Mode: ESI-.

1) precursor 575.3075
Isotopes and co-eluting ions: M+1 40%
STRONG (above 30% of base peak):
152.9948 [C3H6O5P-], 267.2328 [C17H31O2-], 78.9578 [O3P-], 575.3105 [C27H48N2O9P- (precursor)]
MEDIUM (10-30%):
421.2350 [C20H38O7P-], 116.9272, 307.0695
WEAK (below 10%):
218.2522, 464.2760 [C22H43NO7P-], 96.9681 [H2O4P-]
-> Ion formula probably C27H48N2O9P-. (p = 0.75). It comes off at 599 s. Collision energy 40.

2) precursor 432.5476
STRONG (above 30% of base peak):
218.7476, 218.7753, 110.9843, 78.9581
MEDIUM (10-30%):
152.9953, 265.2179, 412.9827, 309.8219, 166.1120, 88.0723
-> Likely inorganic or metal-containing ion. (p = 0.80). It comes off at 599 s. Collision energy 40.

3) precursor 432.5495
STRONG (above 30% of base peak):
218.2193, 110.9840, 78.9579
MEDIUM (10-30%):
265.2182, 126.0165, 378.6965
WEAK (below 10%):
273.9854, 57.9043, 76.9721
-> Likely inorganic or metal-containing ion. A better scan would help confirm this. (p = 0.78). It comes off at 599 s. Collision energy 40.

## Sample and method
Organism: Edwardsiella tarda
Instrument: Agilent 6470A
Sample: strain: ATCC 15947; time: 5 h; treatment: control (no arginine); medium: M9 minimal medium; material: Bacterial cells; sample source: Wild-type
Project: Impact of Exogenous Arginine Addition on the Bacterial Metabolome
